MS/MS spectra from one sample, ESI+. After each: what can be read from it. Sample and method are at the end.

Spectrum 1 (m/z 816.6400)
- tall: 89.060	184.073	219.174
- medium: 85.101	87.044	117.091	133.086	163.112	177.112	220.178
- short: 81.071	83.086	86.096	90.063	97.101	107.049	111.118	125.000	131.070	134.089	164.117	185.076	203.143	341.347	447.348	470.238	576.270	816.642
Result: Fragments with one fitting formula: 89.060 C4H9O2+, 87.044 C4H7O2+, 85.101 C6H13+. Commonly read as 89.060 (polyethylene glycol unit), though other structures fit. No confident formula. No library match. Observed at 508 s.

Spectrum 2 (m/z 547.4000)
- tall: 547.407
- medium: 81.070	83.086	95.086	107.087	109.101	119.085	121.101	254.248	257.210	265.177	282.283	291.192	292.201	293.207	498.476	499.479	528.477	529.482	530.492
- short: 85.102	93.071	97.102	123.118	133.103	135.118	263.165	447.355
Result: Fragments with one fitting formula: 119.085 C9H11+, 109.101 C8H13+, 97.102 C7H13+, 95.086 C7H11+, 93.071 C7H9+, 85.102 C6H13+, 83.086 C6H11+, 81.070 C6H9+. No confident formula. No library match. Observed at 507 s.

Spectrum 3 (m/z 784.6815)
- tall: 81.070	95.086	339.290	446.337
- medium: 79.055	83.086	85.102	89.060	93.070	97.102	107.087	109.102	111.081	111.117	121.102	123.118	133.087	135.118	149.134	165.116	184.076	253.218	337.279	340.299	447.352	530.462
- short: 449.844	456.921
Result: Fragments with one fitting formula: 133.087 C6H13O3+, 111.117 C8H15+, 111.081 C7H11O+, 95.086 C7H11+, 93.070 C7H9+, 89.060 C4H9O2+, 85.102 C6H13+, 83.086 C6H11+, 81.070 C6H9+, 79.055 C6H7+. No confident formula. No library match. Observed at 509 s.

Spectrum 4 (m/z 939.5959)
- tall: 939.596 [C56H84NaO10+ precursor]
- medium: 219.174 [C15H23O+]
- short: 83.049 [C5H7O+]	163.112	220.178	301.176 [C17H26NaO3+]	631.397	632.403	661.407	662.411
Result: Tentatively CC(C)(C)c1cc(CCC(=O)OCC(CO)(COC(=O)CCc2cc(C(C)(C)C)c(O)c(C(C)(C)C)c2)COC(=O)CCc2cc(C(C)(C)C)c(O)c(C(C)(C)C)c2)cc(C(C)(C)C)c1O (C56H84O10, [M+Na]+). Confidence 0.68. Observed at 513 s.
Candidates for C56H84O10 [M+Na]+, with the chance of each: CC(C)(C)c1cc(CCC(=O)OCC(CO)(COC(=O)CCc2cc(C(C)(C)C)c(O)c(C(C)(C)C)c2)COC(=O)CCc2cc(C(C)(C)C)c(O)c(C(C)(C)C)c2)cc(C(C)(C)C)c1O, p=68%; something else, p=32%

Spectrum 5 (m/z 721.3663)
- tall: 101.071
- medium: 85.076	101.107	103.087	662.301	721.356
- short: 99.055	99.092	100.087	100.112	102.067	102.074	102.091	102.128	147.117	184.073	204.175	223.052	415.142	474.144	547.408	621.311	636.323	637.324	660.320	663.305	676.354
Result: Fragments with one fitting formula: 103.087 C4H11N2O+, 101.107 C5H13N2+, 101.071 C4H9N2O+, 85.076 C4H9N2+. No confident formula. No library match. Observed at 504 s.

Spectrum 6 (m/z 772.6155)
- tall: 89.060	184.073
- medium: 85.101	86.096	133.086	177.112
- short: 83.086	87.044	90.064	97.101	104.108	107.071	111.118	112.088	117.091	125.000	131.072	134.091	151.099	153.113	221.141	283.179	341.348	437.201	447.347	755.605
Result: Fragments with one fitting formula: 89.060 C4H9O2+, 86.096 C5H12N+, 85.101 C6H13+. Commonly read as 89.060 (polyethylene glycol unit), though other structures fit. No confident formula. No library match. Observed at 510 s.

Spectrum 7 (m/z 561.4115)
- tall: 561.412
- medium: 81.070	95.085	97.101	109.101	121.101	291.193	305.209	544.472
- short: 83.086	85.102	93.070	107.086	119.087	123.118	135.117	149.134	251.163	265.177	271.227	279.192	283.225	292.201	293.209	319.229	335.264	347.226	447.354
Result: Fragments with one fitting formula: 109.101 C8H13+, 107.086 C8H11+, 97.101 C7H13+, 95.085 C7H11+, 93.070 C7H9+, 85.102 C6H13+, 83.086 C6H11+, 81.070 C6H9+. No confident formula. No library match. Observed at 513 s.

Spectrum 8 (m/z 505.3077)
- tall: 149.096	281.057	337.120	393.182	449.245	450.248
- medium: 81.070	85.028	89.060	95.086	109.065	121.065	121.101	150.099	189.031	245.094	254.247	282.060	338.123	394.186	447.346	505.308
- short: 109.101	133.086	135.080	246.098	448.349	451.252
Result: Neutral losses: C4H8 to 449.245. Fragments with one fitting formula: 95.086 C7H11+, 89.060 C4H9O2+, 85.028 C4H5O2+, 81.070 C6H9+. No confident formula. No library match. Observed at 505 s.

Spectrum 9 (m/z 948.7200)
- tall: 259.169 [C17H23O2+]
- medium: 89.060 [C4H9O2+]	133.086 [C6H13O3+]	203.106 [C13H15O2+]
- short: 83.086	85.101	87.044 [C4H7O2+]	97.102	117.091	161.098	163.114	177.112	219.105	219.174	221.120	260.172	267.127	447.347	471.246	527.311
Result: Ion C48H102NO16+, likely [M+NH4]+ of C48H98O16; structure open. A better scan would help confirm this. Confidence 0.83. Observed at 505 s.
Candidates for C48H98O16 [M+NH4]+, with the chance of each: CCCCCCCCCCCCCCCCCCOCCOCCOCCOCCOCCOCCOCCOCCOCCOCCOCCOCCOCCOCCOCCO, p=39%; something else, p=61%

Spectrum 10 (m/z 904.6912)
- tall: 89.060 [C4H9O2+]	133.086 [C6H13O3+]
- medium: 85.101 [C6H13+]	87.044 [C4H7O2+]	97.101 [C7H13+]	111.117 [C8H15+]	117.091 [C6H13O2+]	177.112 [C8H17O4+]	184.073 [C9H12O4+•]	284.331 [C19H42N+]	447.347 [C28H47O4+]
- short: 83.086 [C6H11+]	86.097	90.063	99.118	107.071	131.070 [C6H11O3+]	134.089	161.119	175.096	221.138 [C10H21O5+]	283.179	297.319	341.348	385.374	448.350	887.684	904.697 [C46H98NO15+ precursor]
Result: Ion C46H98NO15+, likely [M+NH4]+ of C46H94O15; structure open. Confidence 0.88. Observed at 505 s.
Candidates for C46H94O15 [M+NH4]+, with the chance of each: CCCCCCCCCCCCCCCCCCOCCOCCOCCOCCOCCOCCOCCOCCOCCOCCOCCOCCOCCOCCO, p=48%; something else, p=52%

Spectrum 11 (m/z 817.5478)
- tall: 163.112 [C11H15O+]	219.174 [C15H23O+]
- medium: 179.107 [C11H15O2+]	184.073	220.178
- short: 81.070	89.060	107.049	121.103	133.086	164.117	180.110	203.143	217.159	235.173	260.168	346.176	364.187	447.347	470.229	471.240	526.301	545.466	576.271 [C32H38N3O7+]	577.276	632.333	633.338	688.397
Result: Best ion formula, uncertain: C48H73N4O7+. Confidence 0.67. Observed at 511 s.
Candidates for C48H69N3O7 [M+NH4]+, with the chance of each: CC(C)(C)c1cc(Cn2c(=O)n(Cc3cc(C(C)(C)C)c(O)c(C(C)(C)C)c3)c(=O)n(Cc3cc(C(C)(C)C)c(O)c(C(C)(C)CO)c3)c2=O)cc(C(C)(C)C)c1O (in silico), p=7%; CC(C)(C)c1cc(Cn2c(=O)n(Cc3cc(C(C)(C)C)c(O)c(C(C)(C)C)c3)c(=O)n(Cc3cc(C(C)(C)C)c(O)c(C(C)(C)C)c3O)c2=O)cc(C(C)(C)C)c1O (in silico), p=5%; CC(C)(C)c1cc(Cn2c(=O)n(Cc3cc(C(C)(C)C)c(O)c(C(C)(C)C)c3)c(=O)n(C(O)c3cc(C(C)(C)C)c(O)c(C(C)(C)C)c3)c2=O)cc(C(C)(C)C)c1O (in silico), p=4%; something else, p=84%

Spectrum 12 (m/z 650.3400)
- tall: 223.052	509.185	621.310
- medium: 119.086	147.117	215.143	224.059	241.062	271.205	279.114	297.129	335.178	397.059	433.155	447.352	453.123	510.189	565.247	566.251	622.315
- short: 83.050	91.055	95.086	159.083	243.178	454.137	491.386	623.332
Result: Fragments with one fitting formula: 147.117 C11H15+, 119.086 C9H11+. No confident formula. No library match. Observed at 505 s.

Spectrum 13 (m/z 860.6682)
- tall: 89.060 [C4H9O2+]	133.086 [C6H13O3+]
- medium: 85.101 [C6H13+]	87.044 [C4H7O2+]	97.101 [C7H13+]	117.091 [C6H13O2+]	177.112 [C8H17O4+]	447.348 [C28H47O4+]
- short: 83.086 [C6H11+]	90.064	99.117	107.070	111.117 [C8H15+]	125.134	131.070	134.089	161.119	175.099	184.076	219.178	221.138	283.179	297.319	341.341	385.375	448.353	843.655	860.669 [C44H94NO14+ precursor]
Result: Tentatively CCCCCCCCCCCCCCCCCCOCCOCCOCCOCCOCCOCCOCCOCCOCCOCCOCCOCCOCCO or a related isomer (C44H90O14, [M+NH4]+). Class: Organooxygen compounds. Confidence 0.59. Observed at 505 s.
Candidates for C44H90O14 [M+NH4]+, with the chance of each: CCCCCCCCCCCCCCCCCCOCCOCCOCCOCCOCCOCCOCCOCCOCCOCCOCCOCCOCCO, p=59%; something else, p=41%

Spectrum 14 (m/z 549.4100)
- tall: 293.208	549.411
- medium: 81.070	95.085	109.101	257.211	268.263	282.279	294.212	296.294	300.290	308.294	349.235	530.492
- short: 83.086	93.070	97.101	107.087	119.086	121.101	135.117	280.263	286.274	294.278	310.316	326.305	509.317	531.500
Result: Fragments with one fitting formula: 119.086 C9H11+, 109.101 C8H13+, 97.101 C7H13+, 95.085 C7H11+, 93.070 C7H9+, 83.086 C6H11+, 81.070 C6H9+. Formula candidates: C28H57N2O8+, score 0.23. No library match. Observed at 512 s.

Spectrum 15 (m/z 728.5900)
- tall: 89.060	133.086
- medium: 85.101 [C6H13+]	87.044 [C4H7O2+]	97.101 [C7H13+]	110.071	117.091 [C6H13O2+]	177.112	447.348
- short: 83.086 [C6H11+]	90.064	99.118	107.071	111.117 [C8H15+]	125.134	131.072	134.091	161.119	178.118	221.142	283.179	341.341	342.351	385.375	459.288	711.578	712.576	728.593 [C38H82NO11+ precursor]
Result: Tentatively CCCCCCCCCCCCCCCCCCOCCOCCOCCOCCOCCOCCOCCOCCOCCOCCO or a related isomer (C38H78O11, [M+NH4]+). Confidence 0.53. Observed at 510 s.
Candidates for C38H78O11 [M+NH4]+, with the chance of each: CCCCCCCCCCCCCCCCCCOCCOCCOCCOCCOCCOCCOCCOCCOCCOCCO, p=53%; something else, p=47%

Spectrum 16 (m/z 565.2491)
- tall: 223.052 [C11H12O3P+]	279.114	453.122 [C21H27O7P2+ loss of C8H16]	509.185 [C25H35O7P2+ loss of C4H8]
- medium: 81.070 [C6H9+]	83.049 [C5H7O+]	95.086 [C7H11+]	121.102	129.054 [C6H9O3+]	141.070 [C11H9+]	143.087	159.081 [C11H11O+]	175.015 [C6H8O4P+]	215.143 [C15H19O+]	224.055	241.062 [C11H14O4P+]	271.210	280.118	297.125 [C15H22O4P+]	309.203	335.176	397.060 [C17H19O7P2+ loss of C12H24]	454.127	510.189	565.252 [C29H43O7P2+ precursor]
- short: 205.042	282.283	447.349
Result: Best ion formula, uncertain: C29H43O7P2+. Confidence 0.58. Observed at 503 s.

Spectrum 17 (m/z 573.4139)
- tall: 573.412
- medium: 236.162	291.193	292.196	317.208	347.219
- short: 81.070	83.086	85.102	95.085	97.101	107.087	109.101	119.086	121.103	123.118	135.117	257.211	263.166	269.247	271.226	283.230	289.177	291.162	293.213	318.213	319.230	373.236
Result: Fragments with one fitting formula: 119.086 C9H11+, 109.101 C8H13+, 97.101 C7H13+, 95.085 C7H11+, 85.102 C6H13+, 83.086 C6H11+, 81.070 C6H9+. No confident formula. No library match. Observed at 511 s.

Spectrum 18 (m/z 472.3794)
- tall: 109.065 [C7H9O+]	179.107 [C11H15O2+]
- medium: 81.070 [C6H9+]	93.070 [C7H9+]	95.049 [C6H7O+]	95.086 [C7H11+]	107.085 [C8H11+]	109.101 [C8H13+]	110.069	119.085 [C9H11+]	121.101	133.101 [C10H13+]	135.080 [C9H11O+]	135.117	137.096 [C9H13O+]	147.117 [C11H15+]	149.096 [C10H13O+]	180.110	305.129	361.193
- short: 105.070 [C8H9+]	123.117	145.101 [C11H13+]	149.133 [C11H17+]	159.117 [C12H15+]	163.112	325.310 [C21H41O2+ loss of C9H9NO]	417.258
Result: Ion C30H50NO3+, likely [M+NH4]+ of C30H46O3; structure open. Confidence 0.87. Observed at 506 s.

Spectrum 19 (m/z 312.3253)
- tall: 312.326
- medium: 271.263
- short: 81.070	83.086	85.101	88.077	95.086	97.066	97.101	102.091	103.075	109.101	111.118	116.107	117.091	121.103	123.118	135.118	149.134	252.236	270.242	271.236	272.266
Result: Best ion formula, uncertain: C20H42NO+. Observed at 514 s.

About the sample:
Organisms in the study include: Homo sapiens, Propionibacterium acnes
Mass spectrometer: Q Exactive
Preparation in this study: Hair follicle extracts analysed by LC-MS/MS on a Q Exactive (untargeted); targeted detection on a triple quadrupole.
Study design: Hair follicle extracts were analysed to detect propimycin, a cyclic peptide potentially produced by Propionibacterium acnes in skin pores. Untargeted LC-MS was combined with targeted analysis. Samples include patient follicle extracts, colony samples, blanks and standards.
Data set: hair follicles propimycin detection
Repository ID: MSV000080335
